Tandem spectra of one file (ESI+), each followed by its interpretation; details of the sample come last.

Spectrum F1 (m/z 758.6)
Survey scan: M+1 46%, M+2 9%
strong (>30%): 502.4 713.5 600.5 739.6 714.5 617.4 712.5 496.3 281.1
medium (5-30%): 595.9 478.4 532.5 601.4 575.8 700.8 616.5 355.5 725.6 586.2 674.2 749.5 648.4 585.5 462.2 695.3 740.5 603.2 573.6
Best ion formula, uncertain: C42H81NO8P+. The call may need more than this one scan. Confidence 0.76. RT = 36.9 min Collision energy 35.

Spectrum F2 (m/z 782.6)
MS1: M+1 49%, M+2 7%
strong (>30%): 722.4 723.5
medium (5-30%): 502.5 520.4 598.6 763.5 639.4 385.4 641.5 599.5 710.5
Best ion formula, uncertain: C44H81NO8P+. The call may need more than this one scan. RT = 36.9 min Collision energy 35.

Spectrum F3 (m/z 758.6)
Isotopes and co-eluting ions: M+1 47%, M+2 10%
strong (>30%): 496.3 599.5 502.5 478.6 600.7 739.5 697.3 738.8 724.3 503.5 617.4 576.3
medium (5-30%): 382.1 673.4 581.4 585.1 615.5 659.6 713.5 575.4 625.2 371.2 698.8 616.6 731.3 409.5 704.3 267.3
Best ion formula, uncertain: C42H81NO8P+. The call may need more than this one scan. RT = 37.0 min Collision energy 35.

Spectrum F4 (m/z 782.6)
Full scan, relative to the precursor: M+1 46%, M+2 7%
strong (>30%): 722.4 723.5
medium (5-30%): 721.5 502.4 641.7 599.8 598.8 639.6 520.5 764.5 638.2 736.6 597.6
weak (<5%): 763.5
Best ion formula, uncertain: C44H81NO8P+. The call may need more than this one scan. RT = 37.0 min Collision energy 35.

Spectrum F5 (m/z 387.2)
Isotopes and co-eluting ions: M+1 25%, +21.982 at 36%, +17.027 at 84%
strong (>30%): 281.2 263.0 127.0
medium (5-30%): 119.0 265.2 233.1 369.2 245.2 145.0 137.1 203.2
Best ion formula, uncertain: C22H27O6+. The call may need more than this one scan. RT = 36.8 min Collision energy 35.

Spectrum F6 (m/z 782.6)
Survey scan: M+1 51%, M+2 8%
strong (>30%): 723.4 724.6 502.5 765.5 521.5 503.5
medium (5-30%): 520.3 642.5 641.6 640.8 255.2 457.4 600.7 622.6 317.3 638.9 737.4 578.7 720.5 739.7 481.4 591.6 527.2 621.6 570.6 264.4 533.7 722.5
Best ion formula, uncertain: C44H81NO8P+. The call may need more than this one scan. RT = 37.1 min Collision energy 35.

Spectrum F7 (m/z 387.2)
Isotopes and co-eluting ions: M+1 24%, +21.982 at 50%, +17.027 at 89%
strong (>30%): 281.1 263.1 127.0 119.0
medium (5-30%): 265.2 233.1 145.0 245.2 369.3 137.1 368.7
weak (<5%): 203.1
Best ion formula, uncertain: C22H27O6+. The call may need more than this one scan. RT = 36.9 min Collision energy 35.

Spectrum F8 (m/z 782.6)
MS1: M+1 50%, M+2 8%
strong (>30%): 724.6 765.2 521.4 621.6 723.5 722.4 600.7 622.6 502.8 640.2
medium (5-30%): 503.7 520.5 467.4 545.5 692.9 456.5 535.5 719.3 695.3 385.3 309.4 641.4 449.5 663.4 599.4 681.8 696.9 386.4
Best ion formula, uncertain: C44H81NO8P+. The call may need more than this one scan. RT = 37.0 min Collision energy 35.

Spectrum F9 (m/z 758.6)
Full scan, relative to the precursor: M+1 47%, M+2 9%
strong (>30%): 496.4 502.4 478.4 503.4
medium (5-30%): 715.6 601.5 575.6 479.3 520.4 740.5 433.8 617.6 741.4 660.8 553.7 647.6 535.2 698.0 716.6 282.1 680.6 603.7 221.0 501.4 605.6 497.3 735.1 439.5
Best ion formula, uncertain: C42H81NO8P+. The call may need more than this one scan. Confidence 0.76. RT = 37.0 min Collision energy 35.

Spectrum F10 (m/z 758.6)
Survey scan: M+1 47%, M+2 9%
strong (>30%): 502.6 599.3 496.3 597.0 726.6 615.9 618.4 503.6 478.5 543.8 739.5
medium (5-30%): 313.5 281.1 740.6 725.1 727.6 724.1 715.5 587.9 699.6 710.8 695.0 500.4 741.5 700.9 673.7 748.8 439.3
Best ion formula, uncertain: C42H81NO8P+. The call may need more than this one scan. RT = 37.0 min Collision energy 35.

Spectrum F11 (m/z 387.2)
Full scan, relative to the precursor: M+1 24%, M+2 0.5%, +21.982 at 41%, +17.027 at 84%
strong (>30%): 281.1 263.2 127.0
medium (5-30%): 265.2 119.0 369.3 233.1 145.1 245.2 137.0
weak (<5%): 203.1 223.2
Best ion formula, uncertain: C22H27O6+. The call may need more than this one scan. RT = 36.9 min Collision energy 35.

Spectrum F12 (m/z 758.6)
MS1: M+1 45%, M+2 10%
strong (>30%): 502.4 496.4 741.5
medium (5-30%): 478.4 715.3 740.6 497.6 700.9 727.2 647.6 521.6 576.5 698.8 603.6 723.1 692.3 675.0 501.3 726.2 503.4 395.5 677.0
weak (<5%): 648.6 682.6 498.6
Best ion formula, uncertain: C42H81NO8P+. The call may need more than this one scan. RT = 37.0 min Collision energy 35.

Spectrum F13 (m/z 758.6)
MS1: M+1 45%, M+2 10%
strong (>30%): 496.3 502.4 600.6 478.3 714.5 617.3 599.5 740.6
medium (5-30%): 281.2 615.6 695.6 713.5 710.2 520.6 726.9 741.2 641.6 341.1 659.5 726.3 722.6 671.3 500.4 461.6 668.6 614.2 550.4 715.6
Best ion formula, uncertain: C42H81NO8P+. The call may need more than this one scan. RT = 37.0 min Collision energy 35.

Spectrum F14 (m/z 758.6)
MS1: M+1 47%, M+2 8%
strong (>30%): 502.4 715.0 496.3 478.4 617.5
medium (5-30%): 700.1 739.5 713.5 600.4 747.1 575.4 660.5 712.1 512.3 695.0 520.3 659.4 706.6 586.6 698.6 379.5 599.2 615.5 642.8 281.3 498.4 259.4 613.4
Best ion formula, uncertain: C42H81NO8P+. The call may need more than this one scan. RT = 36.9 min Collision energy 35.

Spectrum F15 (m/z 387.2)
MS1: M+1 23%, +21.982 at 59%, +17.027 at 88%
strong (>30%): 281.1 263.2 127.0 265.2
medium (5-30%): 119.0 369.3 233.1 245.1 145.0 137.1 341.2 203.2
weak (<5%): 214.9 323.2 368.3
Best ion formula, uncertain: C22H27O6+. The call may need more than this one scan. RT = 36.9 min Collision energy 35.

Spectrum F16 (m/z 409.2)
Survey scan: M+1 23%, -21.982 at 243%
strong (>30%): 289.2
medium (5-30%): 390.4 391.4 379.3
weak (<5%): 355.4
Best ion formula, uncertain: C22H26NaO6+. The call may need more than this one scan. RT = 36.9 min Collision energy 35.

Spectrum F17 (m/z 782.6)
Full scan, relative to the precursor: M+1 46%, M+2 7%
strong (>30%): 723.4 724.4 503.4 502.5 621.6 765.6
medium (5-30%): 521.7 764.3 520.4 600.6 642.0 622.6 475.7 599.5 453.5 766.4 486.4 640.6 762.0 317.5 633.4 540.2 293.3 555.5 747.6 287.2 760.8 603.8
Best ion formula, uncertain: C44H81NO8P+. The call may need more than this one scan. RT = 37.0 min Collision energy 35.

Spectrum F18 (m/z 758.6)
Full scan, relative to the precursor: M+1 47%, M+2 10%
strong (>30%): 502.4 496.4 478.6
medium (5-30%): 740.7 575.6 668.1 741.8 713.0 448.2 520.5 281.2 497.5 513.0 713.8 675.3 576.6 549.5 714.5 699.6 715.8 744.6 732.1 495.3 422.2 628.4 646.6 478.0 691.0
Best ion formula, uncertain: C42H81NO8P+. The call may need more than this one scan. RT = 37.0 min Collision energy 35.

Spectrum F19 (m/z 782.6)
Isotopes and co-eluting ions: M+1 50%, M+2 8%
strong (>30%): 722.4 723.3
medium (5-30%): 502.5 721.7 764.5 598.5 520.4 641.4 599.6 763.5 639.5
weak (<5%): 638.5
Best ion formula, uncertain: C44H81NO8P+. The call may need more than this one scan. RT = 37.0 min Collision energy 35.

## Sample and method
Listed for the study as a whole: Medicago truncatula, blank sample
Acquired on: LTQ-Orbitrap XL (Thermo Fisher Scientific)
This injection: treatment: 15N-labeled; organism: Medicago truncatula; cultivar: Jemalong A17; tissue: shoot
Project: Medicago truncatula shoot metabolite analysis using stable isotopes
